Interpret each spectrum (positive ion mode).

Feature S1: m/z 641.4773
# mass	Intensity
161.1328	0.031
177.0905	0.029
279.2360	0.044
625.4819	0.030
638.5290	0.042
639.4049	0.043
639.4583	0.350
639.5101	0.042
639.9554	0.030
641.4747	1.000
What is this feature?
Best ion formula, uncertain: C40H65O6+. This scan alone may not settle the call. Retention time: 11.3 min.

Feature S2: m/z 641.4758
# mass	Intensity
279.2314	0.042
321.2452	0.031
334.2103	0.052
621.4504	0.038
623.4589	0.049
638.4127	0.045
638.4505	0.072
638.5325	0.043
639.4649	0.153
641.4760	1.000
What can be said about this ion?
Best ion formula, uncertain: C40H65O6+. This scan alone may not settle the call. Retention time: 11.3 min.

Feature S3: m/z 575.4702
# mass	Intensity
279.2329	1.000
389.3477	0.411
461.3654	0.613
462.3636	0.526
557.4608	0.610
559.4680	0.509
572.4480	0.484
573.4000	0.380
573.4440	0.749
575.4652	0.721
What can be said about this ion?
Best ion formula, uncertain: C36H63O5+. Retention time: 11.3 min.

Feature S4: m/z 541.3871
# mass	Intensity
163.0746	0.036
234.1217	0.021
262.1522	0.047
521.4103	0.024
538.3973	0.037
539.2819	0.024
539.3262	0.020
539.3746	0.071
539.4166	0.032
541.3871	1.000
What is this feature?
Best ion formula, uncertain: C34H53O5+. This scan alone may not settle the call. Retention time: 11.3 min.

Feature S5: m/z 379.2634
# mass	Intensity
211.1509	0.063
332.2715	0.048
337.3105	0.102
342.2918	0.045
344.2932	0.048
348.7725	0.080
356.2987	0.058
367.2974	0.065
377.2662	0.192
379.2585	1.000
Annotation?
Best ion formula, uncertain: C24H36NaO2+. Another ion of the same compound would help confirm this. Retention time: 11.3 min.

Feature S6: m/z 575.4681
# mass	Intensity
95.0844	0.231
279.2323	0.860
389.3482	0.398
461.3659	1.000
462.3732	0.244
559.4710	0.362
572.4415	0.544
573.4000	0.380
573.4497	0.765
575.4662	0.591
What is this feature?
Best ion formula, uncertain: C36H63O5+. This scan alone may not settle the call. Retention time: 11.3 min.

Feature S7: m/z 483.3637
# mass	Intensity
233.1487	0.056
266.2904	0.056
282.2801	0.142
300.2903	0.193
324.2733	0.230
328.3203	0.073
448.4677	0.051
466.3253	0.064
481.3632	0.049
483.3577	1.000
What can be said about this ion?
Tentative formulas, best first: C27H51N2O3S+ (score 0.29, explains 57%). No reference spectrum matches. Retention time: 11.4 min.

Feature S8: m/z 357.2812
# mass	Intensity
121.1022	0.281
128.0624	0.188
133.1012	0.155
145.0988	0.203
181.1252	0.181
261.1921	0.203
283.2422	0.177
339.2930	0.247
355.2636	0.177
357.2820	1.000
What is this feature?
Best ion formula, uncertain: C24H37O2+. Retention time: 11.4 min.

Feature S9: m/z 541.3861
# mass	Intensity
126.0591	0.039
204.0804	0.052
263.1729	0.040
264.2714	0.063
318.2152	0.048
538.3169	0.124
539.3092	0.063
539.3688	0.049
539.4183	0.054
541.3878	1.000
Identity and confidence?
No confident formula. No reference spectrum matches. Retention time: 11.4 min.

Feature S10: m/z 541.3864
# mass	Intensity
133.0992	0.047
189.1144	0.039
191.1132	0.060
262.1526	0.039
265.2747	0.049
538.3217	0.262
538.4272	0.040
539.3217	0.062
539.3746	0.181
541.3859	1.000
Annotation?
Best ion formula, uncertain: C34H53O5+. This scan alone may not settle the call. Retention time: 11.4 min.

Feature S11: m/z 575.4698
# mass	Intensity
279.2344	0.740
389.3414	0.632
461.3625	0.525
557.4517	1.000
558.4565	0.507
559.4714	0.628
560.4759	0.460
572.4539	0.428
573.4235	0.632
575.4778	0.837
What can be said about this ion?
No confident formula. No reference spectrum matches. Retention time: 11.4 min.

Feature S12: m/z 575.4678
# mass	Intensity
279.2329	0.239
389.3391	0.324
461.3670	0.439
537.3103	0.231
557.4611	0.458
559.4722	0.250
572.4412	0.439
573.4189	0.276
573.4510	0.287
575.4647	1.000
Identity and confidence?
Best ion formula, uncertain: C36H63O5+. Retention time: 11.5 min.

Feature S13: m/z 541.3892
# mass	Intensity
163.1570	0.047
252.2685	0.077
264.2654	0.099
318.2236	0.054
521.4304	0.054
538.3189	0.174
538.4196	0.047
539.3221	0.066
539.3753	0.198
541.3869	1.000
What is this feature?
Best ion formula, uncertain: C34H53O5+. This scan alone may not settle the call. Retention time: 11.5 min.

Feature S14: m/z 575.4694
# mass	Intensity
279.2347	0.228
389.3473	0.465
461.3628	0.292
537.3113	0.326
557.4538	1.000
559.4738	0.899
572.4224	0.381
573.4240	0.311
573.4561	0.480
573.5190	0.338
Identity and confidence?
Precursor loses H2O to 557.4538. No confident formula. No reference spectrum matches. Retention time: 11.5 min.

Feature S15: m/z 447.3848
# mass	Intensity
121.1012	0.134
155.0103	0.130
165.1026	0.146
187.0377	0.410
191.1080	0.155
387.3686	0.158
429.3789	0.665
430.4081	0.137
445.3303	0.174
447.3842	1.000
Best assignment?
Best ion formula, uncertain: C29H51O3+. Retention time: 11.5 min.

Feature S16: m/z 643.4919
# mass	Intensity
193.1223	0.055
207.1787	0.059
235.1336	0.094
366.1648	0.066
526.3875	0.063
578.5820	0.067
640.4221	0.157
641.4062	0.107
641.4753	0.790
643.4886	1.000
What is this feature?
Best ion formula, uncertain: C38H68NaO6+. This scan alone may not settle the call. Retention time: 11.5 min.

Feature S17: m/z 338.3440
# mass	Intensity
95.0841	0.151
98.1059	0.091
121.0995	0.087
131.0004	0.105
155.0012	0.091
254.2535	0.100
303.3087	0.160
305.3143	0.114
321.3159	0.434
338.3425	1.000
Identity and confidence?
Best ion formula, uncertain: C22H44NO+. Possibly formed in the source. Retention time: 11.5 min.

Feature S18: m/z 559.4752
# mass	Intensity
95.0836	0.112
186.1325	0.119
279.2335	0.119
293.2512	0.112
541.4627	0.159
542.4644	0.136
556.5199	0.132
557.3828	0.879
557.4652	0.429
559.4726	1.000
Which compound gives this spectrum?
Best ion formula, uncertain: C36H63O4+. Retention time: 11.5 min.

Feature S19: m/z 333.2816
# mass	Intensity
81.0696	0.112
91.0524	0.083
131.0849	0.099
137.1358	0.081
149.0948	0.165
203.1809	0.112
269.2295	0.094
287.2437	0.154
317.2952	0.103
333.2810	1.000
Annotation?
Best ion formula, uncertain: C22H37O2+. Retention time: 11.5 min.

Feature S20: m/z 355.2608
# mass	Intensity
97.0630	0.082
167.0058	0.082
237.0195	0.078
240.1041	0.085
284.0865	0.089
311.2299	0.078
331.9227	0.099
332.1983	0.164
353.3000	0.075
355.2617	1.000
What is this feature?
Composition C22H36NaO2+; not identified further. Another ion of the same compound would help confirm this. Retention time: 11.5 min.

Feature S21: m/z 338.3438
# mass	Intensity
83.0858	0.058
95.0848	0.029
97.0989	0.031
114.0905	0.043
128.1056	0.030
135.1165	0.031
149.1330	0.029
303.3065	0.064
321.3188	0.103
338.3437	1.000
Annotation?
Composition C22H44NO+; not identified further. This scan alone may not settle the call. Retention time: 11.5 min.

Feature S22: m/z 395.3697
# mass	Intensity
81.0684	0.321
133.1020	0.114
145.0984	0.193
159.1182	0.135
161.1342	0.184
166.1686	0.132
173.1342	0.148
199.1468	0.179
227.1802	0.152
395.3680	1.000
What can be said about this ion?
Best ion formula, uncertain: C29H47+. This scan alone may not settle the call. Retention time: 11.6 min.

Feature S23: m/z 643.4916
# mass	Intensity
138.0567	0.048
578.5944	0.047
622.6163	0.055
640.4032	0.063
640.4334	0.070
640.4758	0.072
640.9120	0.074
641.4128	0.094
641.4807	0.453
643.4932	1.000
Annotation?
Best ion formula, uncertain: C38H68NaO6+. This scan alone may not settle the call. Retention time: 11.6 min.

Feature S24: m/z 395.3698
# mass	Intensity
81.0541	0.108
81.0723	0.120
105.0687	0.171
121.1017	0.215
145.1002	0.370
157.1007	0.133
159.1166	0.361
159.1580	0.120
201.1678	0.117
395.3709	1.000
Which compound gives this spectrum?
Tentative formulas, best first: C29H47+ (score 0.69, explains 43%). Under C29H47+: main product ions: 159.1166 C12H15+, 157.1007 C12H13+, 145.1002 C11H13+, 121.1017 C9H13+, 105.0687 C8H9+. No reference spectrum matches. Retention time: 11.6 min.

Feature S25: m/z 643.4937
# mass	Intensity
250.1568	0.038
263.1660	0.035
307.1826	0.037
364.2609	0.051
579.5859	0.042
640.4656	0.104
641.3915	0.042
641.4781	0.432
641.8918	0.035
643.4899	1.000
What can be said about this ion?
Best ion formula, uncertain: C38H68NaO6+. This scan alone may not settle the call. Retention time: 11.6 min.

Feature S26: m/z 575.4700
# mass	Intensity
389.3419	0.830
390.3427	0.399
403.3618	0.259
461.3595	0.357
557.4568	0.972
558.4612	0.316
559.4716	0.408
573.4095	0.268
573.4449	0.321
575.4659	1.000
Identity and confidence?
Best ion formula, uncertain: C36H63O5+. Retention time: 11.6 min.

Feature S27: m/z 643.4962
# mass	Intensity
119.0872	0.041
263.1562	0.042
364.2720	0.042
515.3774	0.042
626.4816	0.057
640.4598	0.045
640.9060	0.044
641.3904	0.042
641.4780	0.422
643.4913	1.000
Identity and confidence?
Best ion formula, uncertain: C38H68NaO6+. This scan alone may not settle the call. Retention time: 11.6 min.

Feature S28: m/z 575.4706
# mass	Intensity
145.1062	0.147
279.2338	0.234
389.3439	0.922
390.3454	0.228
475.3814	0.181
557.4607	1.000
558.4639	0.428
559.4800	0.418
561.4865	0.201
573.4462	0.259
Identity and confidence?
Best ion formula, uncertain: C36H63O5+. (p = 0.80). Retention time: 11.6 min.
Fragment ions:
279.2338 = C18H31O2+
389.3439 = C26H45O2+
475.3814 = C30H51O4+
557.4607 = C36H61O4+ (loss of H2O)

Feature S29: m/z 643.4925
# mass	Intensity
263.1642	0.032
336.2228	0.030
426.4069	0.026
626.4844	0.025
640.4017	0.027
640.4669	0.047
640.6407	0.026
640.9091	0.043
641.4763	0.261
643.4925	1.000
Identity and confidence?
Best ion formula, uncertain: C38H68NaO6+. Retention time: 11.6 min.

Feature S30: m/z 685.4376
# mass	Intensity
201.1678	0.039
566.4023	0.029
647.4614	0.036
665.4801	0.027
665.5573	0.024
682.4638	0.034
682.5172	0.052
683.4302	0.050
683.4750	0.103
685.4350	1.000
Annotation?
Best ion formula, uncertain: C42H63NaO4P+. Another ion of the same compound would help confirm this. Retention time: 11.7 min.

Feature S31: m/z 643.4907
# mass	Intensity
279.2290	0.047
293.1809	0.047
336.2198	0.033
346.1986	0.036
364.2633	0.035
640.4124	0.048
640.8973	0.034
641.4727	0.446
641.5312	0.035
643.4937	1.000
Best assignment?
Best ion formula, uncertain: C38H68NaO6+. This scan alone may not settle the call. Retention time: 11.7 min.

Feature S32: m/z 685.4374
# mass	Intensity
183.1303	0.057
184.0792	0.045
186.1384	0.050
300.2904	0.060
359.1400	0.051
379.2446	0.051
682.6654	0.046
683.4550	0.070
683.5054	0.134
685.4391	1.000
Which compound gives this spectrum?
Composition C42H63NaO4P+; not identified further. Another ion of the same compound would help confirm this. Retention time: 11.7 min.

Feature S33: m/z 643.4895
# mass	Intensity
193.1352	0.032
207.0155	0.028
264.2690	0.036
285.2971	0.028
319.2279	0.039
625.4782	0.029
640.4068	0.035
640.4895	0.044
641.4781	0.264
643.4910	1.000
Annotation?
Best ion formula, uncertain: C38H68NaO6+. This scan alone may not settle the call. Retention time: 11.7 min.

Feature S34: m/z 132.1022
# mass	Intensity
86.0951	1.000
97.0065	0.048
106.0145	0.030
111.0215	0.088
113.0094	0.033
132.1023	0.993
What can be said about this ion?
Composition C6H14NO2+; not identified further. This scan alone may not settle the call. Retention time: 11.7 min.

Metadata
Source: Mus musculus
Instrument: maXis
Genotype: Iga knockout
Extract: ethanol-water (9:1)
Time: 11 months
Antibiotics: none
Strain: C57Bl/6
Material: feces
Method: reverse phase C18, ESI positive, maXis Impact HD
Treatment: high-fat diet
Health: obese no IgA
Title: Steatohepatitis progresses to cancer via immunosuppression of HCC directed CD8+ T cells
